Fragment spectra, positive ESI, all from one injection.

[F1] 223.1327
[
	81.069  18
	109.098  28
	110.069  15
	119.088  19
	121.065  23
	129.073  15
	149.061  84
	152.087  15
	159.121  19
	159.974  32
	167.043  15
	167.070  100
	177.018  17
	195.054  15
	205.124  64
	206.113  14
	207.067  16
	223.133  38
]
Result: Ion formula C13H19O3+; adduct and structure open. Some main peaks are unassigned, so the spectrum may be mixed. RT 1.9 min.

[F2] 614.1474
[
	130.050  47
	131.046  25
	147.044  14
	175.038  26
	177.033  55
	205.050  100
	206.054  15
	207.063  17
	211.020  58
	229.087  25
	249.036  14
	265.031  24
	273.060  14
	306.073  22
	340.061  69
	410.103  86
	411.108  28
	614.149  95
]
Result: Best ion formula, uncertain: C25H32N3O11S2+. (p = 0.68). RT 2.3 min.
Peaks: m/z 614.149 precursor; m/z 340.061 C9H14N3O11+; m/z 306.073 C14H16N3OS2+; m/z 207.063 C9H9N3O3+•; m/z 205.050 C11H9O4+; m/z 175.038 C10H7O3+; m/z 147.044 C9H7O2+; m/z 130.050 C5H8NO3+

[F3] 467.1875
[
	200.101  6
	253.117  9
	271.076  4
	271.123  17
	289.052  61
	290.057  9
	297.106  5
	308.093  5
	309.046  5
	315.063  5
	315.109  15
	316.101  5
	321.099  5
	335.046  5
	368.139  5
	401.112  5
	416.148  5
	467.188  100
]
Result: Best ion formula, uncertain: C21H32NaO10+. A better scan would help confirm this. (p = 0.79). RT 1.9 min.
Peaks: m/z 467.188 precursor; m/z 289.052 C9H14NaO9+

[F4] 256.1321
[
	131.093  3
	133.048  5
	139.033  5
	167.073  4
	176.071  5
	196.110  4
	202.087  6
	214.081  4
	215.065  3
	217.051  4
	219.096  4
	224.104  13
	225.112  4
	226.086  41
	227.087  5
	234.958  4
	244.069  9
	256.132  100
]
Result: Best ion formula, uncertain: C16H18NO2+. (p = 0.60). RT 1.9 min.
Peaks: m/z 256.132 precursor; m/z 226.086 C14H12NO2+ loss of C2H6; m/z 176.071 C10H10NO2+ loss of C6H8; m/z 167.073 C12H9N+•
Possible structures for C16H17NO2 [M+H]+ (probability): 0.14 Carbazomycin A, COc1c(C)c(C)c2[nH]c3ccccc3c2c1OC; 0.86 not listed

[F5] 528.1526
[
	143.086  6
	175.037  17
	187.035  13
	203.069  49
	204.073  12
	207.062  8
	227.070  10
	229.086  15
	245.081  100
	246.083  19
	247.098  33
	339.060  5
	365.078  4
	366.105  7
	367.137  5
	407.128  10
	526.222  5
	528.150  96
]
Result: Best ion formula, uncertain: C23H30NO11S+. (p = 0.80). RT 2.2 min.
Peaks: m/z 528.150 precursor; m/z 245.081 C14H13O4+; m/z 229.086 C14H13O3+; m/z 227.070 C14H11O3+; m/z 203.069 C12H11O3+; m/z 143.086 C11H11+

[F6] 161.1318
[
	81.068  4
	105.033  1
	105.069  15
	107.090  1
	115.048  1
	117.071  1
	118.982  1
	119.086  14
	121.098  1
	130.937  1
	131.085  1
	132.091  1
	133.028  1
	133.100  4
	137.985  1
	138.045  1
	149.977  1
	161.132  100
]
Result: Ion formula C12H17+; adduct and structure open. A better scan would help confirm this. (p = 0.95). RT 1.8 min.
Peaks: m/z 161.132 precursor; m/z 131.085 C10H11+ loss of C2H6; m/z 119.086 C9H11+ loss of C3H6; m/z 117.071 C9H9+ loss of C3H8; m/z 105.069 C8H9+ loss of C4H8
Possible structures for C12H18O [M+H-H2O]+ (probability): 0.09 1-ethenyl-2-methyl-5-prop-1-en-2-ylcyclohex-2-en-1-ol, C=CC1(O)CC(C(=C)C)CC=C1C; 0.06 CC1(C)C2CC=C(C3(O)CC3)C1C2; 0.85 not listed

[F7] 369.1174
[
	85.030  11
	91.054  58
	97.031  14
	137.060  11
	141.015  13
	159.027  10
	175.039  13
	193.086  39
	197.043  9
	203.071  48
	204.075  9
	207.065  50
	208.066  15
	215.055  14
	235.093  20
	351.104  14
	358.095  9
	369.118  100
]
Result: C17H21O9+; most likely C17H20O9 as [M+H]+. No structure assigned. (p = 0.77). RT 2.1 min.
Peaks: m/z 369.118 precursor; m/z 215.055 C9H11O6+; m/z 207.065 C11H11O4+; m/z 203.071 C12H11O3+; m/z 193.086 C11H13O3+; m/z 175.039 C10H7O3+; m/z 137.060 C8H9O2+; m/z 91.054 C7H7+

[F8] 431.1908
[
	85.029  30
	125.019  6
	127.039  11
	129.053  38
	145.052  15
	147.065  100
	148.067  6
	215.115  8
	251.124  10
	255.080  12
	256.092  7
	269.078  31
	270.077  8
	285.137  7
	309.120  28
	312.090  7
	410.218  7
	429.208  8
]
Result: Best ion formula, uncertain: C20H31O10+. A better scan would help confirm this. (p = 0.80). RT 2.2 min.
Peaks: m/z 147.065 C6H11O4+; m/z 127.039 C6H7O3+; m/z 85.029 C4H5O2+

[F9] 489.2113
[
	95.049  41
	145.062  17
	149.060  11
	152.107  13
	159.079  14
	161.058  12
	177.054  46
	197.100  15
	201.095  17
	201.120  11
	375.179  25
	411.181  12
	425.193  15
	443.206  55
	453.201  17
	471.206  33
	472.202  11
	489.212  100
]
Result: Best ion formula, uncertain: C26H33O9+. RT 2.2 min.

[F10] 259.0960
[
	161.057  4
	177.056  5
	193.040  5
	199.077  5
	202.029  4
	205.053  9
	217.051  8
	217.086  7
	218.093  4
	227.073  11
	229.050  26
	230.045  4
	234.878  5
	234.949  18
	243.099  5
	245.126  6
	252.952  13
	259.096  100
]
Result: Ion formula C15H15O4+; adduct and structure open. RT 2.3 min.

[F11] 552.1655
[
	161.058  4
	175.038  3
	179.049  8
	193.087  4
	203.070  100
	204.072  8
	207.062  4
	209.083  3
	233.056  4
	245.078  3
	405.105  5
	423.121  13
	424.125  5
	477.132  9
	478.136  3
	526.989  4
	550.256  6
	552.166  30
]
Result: C24H30N3O10S+; most likely C24H29N3O10S as [M+H]+. No structure assigned. (p = 0.84). RT 2.1 min.
Peaks: m/z 552.166 precursor; m/z 477.132 C22H25N2O8S+ loss of C2H5NO2; m/z 423.121 C19H23N2O7S+; m/z 233.056 C11H9N2O4+; m/z 203.070 C12H11O3+
Possible structures for C24H29N3O10S [M+H]+ (probability): 0.16 CC1(C)Oc2ccc3ccc(=O)oc3c2C(SCC(NC(=O)CCC(N)C(=O)O)C(=O)NCC(=O)O)C1O (in silico); 0.84 not listed

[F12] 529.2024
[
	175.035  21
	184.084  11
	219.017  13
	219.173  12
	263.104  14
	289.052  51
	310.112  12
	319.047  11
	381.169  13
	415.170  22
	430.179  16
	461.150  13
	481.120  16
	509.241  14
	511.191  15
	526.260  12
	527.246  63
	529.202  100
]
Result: Best ion formula, uncertain: C26H34NaO10+. A better scan would help confirm this. RT 2.3 min.

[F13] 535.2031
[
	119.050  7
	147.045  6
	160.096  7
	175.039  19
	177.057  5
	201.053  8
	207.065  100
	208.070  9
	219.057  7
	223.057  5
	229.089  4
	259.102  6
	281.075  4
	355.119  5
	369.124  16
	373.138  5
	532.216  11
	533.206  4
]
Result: Best ion formula, uncertain: C23H35O14+. (p = 0.81). RT 2.0 min.
Peaks: m/z 355.119 C20H19O6+; m/z 259.102 C8H19O9+; m/z 207.065 C11H11O4+; m/z 175.039 C10H7O3+; m/z 119.050 C8H7O+

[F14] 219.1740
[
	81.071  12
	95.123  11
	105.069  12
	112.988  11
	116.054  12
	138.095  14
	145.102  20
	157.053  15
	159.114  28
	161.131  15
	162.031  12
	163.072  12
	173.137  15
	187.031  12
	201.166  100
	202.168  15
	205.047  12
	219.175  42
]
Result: Ion formula C15H23O+; adduct and structure open. RT 1.9 min.

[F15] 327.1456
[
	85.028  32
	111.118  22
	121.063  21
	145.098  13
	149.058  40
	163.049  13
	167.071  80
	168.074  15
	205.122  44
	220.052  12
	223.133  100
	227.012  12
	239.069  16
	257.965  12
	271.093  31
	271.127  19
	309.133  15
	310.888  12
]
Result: Low-mass fragments fit 85.028 C4H5O2+. RT 1.9 min.

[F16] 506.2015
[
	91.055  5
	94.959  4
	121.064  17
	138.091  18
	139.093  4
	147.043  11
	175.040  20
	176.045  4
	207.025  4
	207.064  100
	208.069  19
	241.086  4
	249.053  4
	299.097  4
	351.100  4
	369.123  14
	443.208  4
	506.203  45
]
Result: Best ion formula, uncertain: C25H32NO10+. A better scan would help confirm this. (p = 0.80). RT 2.2 min.
Peaks: m/z 506.203 precursor; m/z 249.053 C16H9O3+; m/z 241.086 C15H13O3+; m/z 207.064 C11H11O4+; m/z 138.091 C8H12NO+; m/z 121.064 C8H9O+

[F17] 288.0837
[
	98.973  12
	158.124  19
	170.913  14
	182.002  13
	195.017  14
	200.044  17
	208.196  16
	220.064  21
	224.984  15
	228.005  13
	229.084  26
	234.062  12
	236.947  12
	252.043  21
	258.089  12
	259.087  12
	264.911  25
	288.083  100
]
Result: Ion formula C13H15NNaO5+; adduct and structure open. Another ion of the same compound would help confirm this. Some main peaks are unassigned, so the spectrum may be mixed. RT 2.0 min.

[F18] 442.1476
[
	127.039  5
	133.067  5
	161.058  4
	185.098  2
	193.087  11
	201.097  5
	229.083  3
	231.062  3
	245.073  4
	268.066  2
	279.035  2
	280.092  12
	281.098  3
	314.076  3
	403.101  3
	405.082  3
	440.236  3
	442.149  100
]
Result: Ion formula C21H25NNaO8+; adduct and structure open. Another ion of the same compound would help confirm this. RT 2.2 min.

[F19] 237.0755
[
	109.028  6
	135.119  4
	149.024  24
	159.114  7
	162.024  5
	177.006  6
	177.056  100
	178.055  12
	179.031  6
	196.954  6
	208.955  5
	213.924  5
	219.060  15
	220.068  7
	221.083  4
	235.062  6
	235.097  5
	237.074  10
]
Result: Ion formula C12H13O5+; adduct and structure open. A better scan would help confirm this. RT 2.0 min.

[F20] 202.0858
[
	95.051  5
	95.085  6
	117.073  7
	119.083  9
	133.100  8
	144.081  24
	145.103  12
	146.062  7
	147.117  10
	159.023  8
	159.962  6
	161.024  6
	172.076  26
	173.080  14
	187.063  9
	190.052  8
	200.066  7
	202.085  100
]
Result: Best ion formula, uncertain: C12H12NO2+. RT 1.9 min.

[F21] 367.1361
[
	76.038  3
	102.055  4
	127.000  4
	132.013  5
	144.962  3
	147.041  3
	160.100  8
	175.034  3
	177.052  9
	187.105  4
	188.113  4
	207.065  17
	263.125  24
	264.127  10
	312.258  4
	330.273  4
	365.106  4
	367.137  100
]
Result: Best ion formula, uncertain: C16H24NaO8+. A better scan would help confirm this. RT 1.9 min.

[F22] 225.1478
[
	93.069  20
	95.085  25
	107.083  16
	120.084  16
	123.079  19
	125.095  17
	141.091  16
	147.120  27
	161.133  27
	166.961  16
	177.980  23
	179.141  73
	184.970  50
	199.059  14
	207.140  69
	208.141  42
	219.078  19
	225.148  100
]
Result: Best ion formula, uncertain: C13H21O3+. RT 2.3 min.

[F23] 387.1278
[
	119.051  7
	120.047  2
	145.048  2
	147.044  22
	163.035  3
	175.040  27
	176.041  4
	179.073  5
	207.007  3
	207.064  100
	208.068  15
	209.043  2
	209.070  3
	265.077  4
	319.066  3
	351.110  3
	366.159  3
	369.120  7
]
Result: C17H23O10+; most likely C17H22O10 as [M+H]+. No structure assigned. A better scan would help confirm this. (p = 0.78). RT 1.9 min.
Peaks: m/z 207.064 C11H11O4+; m/z 147.044 C9H7O2+

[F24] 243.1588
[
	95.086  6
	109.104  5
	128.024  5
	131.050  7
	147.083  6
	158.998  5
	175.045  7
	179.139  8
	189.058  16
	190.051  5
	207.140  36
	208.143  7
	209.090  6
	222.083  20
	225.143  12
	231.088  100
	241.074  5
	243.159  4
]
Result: Ion formula C13H23O4+; adduct and structure open. A better scan would help confirm this. Some main peaks are unassigned, so the spectrum may be mixed. RT 2.3 min.

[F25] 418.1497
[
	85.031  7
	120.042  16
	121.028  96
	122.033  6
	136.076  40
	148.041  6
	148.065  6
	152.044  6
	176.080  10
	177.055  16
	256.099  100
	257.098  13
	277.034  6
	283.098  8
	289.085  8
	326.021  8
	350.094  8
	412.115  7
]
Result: Best ion formula, uncertain: C21H24NO8+. (p = 0.61). RT 1.9 min.
Peaks: m/z 289.085 C19H13O3+; m/z 277.034 C13H9O7+; m/z 177.055 C10H9O3+; m/z 136.076 C8H10NO+; m/z 121.028 C7H5O2+

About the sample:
Species: Citrus sinensis
Acquired on: maXis 4G
Preparation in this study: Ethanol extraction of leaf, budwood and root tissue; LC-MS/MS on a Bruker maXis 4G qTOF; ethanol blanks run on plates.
Disease rating: 1.5
Extract: ethanol
Health: Survivor
Genotype: rootstock Sour Orange
Setting: orchard grove
Strain: Parson Brown scion
Material: Roots
Project: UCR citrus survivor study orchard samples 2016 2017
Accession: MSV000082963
